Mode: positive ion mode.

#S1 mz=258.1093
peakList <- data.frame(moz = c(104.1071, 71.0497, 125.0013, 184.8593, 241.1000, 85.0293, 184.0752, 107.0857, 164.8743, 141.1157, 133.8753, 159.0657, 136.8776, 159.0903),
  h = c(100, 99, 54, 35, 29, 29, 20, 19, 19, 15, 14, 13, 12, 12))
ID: Ion formula probably C8H21NO6P+.

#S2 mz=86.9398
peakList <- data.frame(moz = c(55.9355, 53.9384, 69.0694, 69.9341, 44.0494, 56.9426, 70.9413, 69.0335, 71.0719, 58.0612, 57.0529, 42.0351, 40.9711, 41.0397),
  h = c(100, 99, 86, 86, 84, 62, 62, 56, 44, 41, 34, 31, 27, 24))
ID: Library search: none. No formula scored well.

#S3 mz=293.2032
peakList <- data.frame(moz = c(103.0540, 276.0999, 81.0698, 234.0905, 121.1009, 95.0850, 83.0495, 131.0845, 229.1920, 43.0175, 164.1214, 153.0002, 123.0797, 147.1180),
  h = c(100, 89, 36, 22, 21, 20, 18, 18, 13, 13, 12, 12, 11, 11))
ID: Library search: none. No formula scored well. By mass alone: 131.0845 C10H11+, 121.1009 C9H13+, 103.0540 C8H7+, 95.0850 C7H11+, 83.0495 C5H7O+, 81.0698 C6H9+, 43.0175 C2H3O+.

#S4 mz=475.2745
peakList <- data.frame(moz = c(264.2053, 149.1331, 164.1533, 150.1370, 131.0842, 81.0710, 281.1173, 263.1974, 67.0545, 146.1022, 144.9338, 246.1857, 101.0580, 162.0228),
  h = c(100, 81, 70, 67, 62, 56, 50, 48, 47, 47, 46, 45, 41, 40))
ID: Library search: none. No formula scored well. By mass alone: 149.1331 C11H17+, 67.0545 C5H7+.

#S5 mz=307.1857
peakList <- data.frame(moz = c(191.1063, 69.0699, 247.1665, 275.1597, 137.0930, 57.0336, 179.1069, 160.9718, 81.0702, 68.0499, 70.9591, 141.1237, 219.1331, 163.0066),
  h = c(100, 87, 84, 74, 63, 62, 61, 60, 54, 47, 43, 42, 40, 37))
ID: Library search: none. No formula scored well. Neutral losses: CH4O to 275.1597. By mass alone: 81.0702 C6H9+, 69.0699 C5H9+, 68.0499 C4H6N+, 57.0336 C3H5O+.

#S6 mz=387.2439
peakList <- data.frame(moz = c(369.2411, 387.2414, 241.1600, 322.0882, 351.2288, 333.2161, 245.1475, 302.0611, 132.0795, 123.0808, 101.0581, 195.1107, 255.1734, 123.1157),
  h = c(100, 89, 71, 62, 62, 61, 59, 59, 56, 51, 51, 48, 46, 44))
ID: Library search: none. No formula scored well. By mass alone: 123.0808 C8H11O+.

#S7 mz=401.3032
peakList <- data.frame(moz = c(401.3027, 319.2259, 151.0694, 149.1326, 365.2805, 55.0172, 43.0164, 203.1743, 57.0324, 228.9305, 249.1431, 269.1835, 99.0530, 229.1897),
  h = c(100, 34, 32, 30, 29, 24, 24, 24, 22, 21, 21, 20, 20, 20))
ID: Ion formula probably C26H41O3+. Some main peaks are unassigned, so the spectrum may be mixed.

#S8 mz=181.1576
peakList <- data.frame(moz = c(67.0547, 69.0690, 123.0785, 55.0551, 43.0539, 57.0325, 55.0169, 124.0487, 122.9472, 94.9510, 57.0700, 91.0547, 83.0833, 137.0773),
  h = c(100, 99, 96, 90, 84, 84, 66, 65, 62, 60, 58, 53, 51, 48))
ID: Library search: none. No formula scored well. By mass alone: 69.0690 C5H9+, 67.0547 C5H7+, 57.0700 C4H9+, 43.0539 C3H7+.

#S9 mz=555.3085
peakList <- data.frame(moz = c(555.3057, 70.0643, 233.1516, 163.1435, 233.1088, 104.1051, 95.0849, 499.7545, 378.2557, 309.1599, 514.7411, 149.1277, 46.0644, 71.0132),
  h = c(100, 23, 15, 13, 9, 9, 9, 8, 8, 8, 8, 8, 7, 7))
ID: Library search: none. No formula scored well. By mass alone: 163.1435 C7H19N2O2+, 149.1277 C6H17N2O2+, 95.0849 C7H11+, 71.0132 C3H3O2+, 70.0643 C4H8N+, 46.0644 C2H8N+.

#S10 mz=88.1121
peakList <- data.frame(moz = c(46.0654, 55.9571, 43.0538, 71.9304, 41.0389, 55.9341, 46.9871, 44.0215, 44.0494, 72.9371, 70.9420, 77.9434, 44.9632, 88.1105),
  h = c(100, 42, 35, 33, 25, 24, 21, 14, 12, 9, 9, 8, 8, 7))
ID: C5H14N+; most likely C5H13N as [M+H]+. No structure assigned. Class: Organonitrogen compounds.
Peak formulas, by exact mass: 41.0389 C3H5+ (C2H9N lost); 43.0538 C3H7+ (C2H7N lost); 44.0494 C2H6N+ (C3H8 lost); 46.0654 C2H8N+ (C3H6 lost)
Chance of each structure for C5H13N [M+H]+: N-ethylpropan-2-amine, CCNC(C)C (0.06); N,N-dimethylpropan-1-amine, CCCN(C)C (0.05); something else (0.89)

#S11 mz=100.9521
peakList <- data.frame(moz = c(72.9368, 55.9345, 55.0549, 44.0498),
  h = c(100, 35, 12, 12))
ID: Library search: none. No formula scored well.

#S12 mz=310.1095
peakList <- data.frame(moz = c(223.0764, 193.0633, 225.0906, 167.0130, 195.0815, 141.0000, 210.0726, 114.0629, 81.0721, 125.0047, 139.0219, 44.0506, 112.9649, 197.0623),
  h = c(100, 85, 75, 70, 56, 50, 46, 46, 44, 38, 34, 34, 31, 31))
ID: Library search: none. No formula scored well.

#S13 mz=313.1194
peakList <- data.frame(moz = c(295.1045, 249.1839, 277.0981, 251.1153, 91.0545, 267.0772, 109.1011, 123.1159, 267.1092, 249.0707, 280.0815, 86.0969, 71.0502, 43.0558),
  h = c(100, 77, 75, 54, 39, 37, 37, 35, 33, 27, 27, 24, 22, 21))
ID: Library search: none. No formula scored well. Neutral losses: 2 H2O to 277.0981, C2H6O to 267.0772. By mass alone: 123.1159 C9H15+, 109.1011 C8H13+, 91.0545 C7H7+, 86.0969 C5H12N+.

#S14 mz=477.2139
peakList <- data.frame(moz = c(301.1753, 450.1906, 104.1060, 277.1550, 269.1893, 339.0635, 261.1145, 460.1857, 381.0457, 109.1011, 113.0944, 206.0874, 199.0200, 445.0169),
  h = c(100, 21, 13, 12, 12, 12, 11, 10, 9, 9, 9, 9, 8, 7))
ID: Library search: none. No formula scored well. By mass alone: 109.1011 C8H13+, 104.1060 C5H14NO+.

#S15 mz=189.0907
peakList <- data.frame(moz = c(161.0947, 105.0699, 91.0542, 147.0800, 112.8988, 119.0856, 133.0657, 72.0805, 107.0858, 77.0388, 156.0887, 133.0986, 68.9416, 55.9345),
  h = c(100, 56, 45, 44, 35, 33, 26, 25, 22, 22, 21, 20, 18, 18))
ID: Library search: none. No formula scored well. Neutral losses: C2H2O to 147.0800. By mass alone: 119.0856 C9H11+, 107.0858 C8H11+, 105.0699 C8H9+, 91.0542 C7H7+, 77.0388 C6H5+, 72.0805 C4H10N+.

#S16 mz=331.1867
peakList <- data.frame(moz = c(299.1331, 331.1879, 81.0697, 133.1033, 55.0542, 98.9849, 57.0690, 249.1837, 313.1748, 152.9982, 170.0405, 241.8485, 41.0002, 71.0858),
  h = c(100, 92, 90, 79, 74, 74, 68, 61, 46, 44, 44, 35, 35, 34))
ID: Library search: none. No formula scored well. By mass alone: 81.0697 C6H9+, 71.0858 C5H11+, 57.0690 C4H9+, 55.0542 C4H7+.

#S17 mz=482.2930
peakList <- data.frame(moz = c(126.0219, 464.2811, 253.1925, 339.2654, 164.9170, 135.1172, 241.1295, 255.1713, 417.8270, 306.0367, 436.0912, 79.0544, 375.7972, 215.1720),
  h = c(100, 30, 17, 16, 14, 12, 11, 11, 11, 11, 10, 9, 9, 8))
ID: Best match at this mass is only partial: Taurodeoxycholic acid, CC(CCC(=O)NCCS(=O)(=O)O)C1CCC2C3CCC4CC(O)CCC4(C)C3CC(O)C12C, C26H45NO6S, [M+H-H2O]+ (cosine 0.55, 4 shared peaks). No formula scored well. By mass alone: 135.1172 C10H15+, 79.0544 C6H7+.

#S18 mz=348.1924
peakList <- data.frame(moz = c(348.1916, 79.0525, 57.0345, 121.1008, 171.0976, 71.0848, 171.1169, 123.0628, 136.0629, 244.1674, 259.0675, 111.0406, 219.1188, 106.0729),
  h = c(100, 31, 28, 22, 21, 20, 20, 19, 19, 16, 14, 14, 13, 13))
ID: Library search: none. No formula scored well. By mass alone: 171.1169 C13H15+, 121.1008 C9H13+, 71.0848 C5H11+.

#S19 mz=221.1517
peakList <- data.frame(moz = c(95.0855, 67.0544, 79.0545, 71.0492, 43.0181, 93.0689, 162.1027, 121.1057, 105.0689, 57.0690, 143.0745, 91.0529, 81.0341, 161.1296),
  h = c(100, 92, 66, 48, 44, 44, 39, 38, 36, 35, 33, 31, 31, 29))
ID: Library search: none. No formula scored well. By mass alone: 105.0689 C8H9+, 95.0855 C7H11+, 71.0492 C4H7O+, 67.0544 C5H7+, 57.0690 C4H9+, 43.0181 C2H3O+.

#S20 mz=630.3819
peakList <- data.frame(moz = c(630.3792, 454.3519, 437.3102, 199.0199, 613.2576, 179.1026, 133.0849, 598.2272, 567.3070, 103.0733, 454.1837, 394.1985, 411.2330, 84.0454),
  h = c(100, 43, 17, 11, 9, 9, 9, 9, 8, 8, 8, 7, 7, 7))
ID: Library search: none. No formula scored well. Neutral losses: C6H8O6 to 454.3519.

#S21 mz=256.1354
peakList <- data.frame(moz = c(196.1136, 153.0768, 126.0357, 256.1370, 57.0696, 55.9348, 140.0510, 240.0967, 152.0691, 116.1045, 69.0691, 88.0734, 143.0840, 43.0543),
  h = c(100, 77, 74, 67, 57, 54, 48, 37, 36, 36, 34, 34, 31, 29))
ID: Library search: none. No formula scored well. Neutral losses: C2H4O2 to 196.1136. By mass alone: 69.0691 C5H9+, 57.0696 C4H9+, 43.0543 C3H7+.

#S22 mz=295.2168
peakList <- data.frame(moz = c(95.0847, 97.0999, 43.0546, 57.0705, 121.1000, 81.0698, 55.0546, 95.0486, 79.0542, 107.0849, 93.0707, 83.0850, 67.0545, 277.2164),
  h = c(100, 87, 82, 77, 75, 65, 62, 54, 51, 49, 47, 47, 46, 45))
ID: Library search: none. No formula scored well. By mass alone: 107.0849 C8H11+, 95.0847 C7H11+, 83.0850 C6H11+, 81.0698 C6H9+, 79.0542 C6H7+, 67.0545 C5H7+, 57.0705 C4H9+, 55.0546 C4H7+, 43.0546 C3H7+.

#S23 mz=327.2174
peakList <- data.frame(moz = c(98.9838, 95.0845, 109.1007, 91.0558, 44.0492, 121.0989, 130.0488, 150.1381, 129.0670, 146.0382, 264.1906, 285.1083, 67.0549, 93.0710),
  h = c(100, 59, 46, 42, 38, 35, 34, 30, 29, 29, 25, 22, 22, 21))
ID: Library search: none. No formula scored well. By mass alone: 109.1007 C8H13+, 67.0549 C5H7+, 44.0492 C2H6N+.

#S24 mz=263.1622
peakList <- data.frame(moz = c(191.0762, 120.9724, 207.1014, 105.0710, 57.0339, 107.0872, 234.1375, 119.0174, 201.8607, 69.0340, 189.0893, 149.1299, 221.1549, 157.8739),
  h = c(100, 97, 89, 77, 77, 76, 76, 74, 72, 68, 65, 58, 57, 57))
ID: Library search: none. No formula scored well. By mass alone: 69.0340 C4H5O+, 57.0339 C3H5O+.

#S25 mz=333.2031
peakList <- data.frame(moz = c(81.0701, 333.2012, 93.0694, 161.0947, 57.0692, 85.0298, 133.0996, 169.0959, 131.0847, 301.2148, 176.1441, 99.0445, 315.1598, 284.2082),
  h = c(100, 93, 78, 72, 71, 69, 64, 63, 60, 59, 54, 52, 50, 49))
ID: Ion formula probably C18H30NaO4+.
Peak formulas, by exact mass: 57.0692 C4H9+; 81.0701 C6H9+; 93.0694 C7H9+; 99.0445 C5H7O2+; 131.0847 C10H11+; 333.2012 precursor

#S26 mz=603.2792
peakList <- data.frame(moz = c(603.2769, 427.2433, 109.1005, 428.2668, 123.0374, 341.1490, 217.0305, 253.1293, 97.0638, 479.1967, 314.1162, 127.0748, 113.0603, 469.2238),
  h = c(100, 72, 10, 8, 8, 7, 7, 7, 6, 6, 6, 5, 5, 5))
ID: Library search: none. No formula scored well. By mass alone: 113.0603 C6H9O2+, 109.1005 C8H13+.

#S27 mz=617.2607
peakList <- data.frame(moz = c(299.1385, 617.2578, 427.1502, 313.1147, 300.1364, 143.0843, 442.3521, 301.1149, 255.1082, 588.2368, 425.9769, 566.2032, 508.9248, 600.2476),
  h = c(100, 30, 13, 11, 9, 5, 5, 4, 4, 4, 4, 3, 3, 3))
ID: C33H37N4O8+; most likely C33H36N4O8 as [M+H]+. No structure assigned. Class: Tetrapyrroles and derivatives.
Peak formulas, by exact mass: 299.1385 C17H19N2O3+; 301.1149 C11H17N4O6+; 313.1147 C12H17N4O6+; 427.1502 C22H23N2O7+; 617.2578 precursor
Chance of each structure for C33H36N4O8 [M+H]+: C=CC1=C(C)C(=Cc2[nH]c(Cc3[nH]c(C=C4NC(=O)C(C)C4=CC(=O)O)c(C)c3CCC(=O)O)c(CCC(=O)O)c2C)NC1=O (in silico) (0.06); CC(=O)c1c(O)[nH]c(C=C2N=C(CC3=NC(=Cc4[nH]c(O)c(C(C)=O)c4C)C(C)=C3CCC(=O)O)C(CCC(=O)O)=C2C)c1C (0.05); C=CC1=C(C)C(=O)NC1=Cc1[nH]c(Cc2[nH]c(C=C3NC(=O)C(CC(=O)O)=C3C)c(C)c2CCC(=O)O)c(CCC(=O)O)c1C (in silico) (0.03); something else (0.86)

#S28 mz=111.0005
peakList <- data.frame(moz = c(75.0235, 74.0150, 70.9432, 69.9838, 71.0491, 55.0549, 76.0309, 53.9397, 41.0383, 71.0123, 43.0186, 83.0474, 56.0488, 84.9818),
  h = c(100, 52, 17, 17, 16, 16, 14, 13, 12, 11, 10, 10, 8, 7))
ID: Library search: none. No formula scored well. Neutral losses: HCl to 75.0235.

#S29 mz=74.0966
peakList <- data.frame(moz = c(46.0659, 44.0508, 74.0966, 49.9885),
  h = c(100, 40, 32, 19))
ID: Ion formula probably C4H12N+.
Peak formulas, by exact mass: 46.0659 C2H8N+ (C2H4 lost); 74.0966 precursor

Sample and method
Source: Homo sapiens
Mass spectrometer: 6545 Q-TOF LC/MS
Study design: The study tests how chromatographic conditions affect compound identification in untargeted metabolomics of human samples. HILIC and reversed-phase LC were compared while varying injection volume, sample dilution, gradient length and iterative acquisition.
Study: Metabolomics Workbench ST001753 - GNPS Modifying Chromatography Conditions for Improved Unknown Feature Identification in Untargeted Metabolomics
Keywords: GNPS
MassIVE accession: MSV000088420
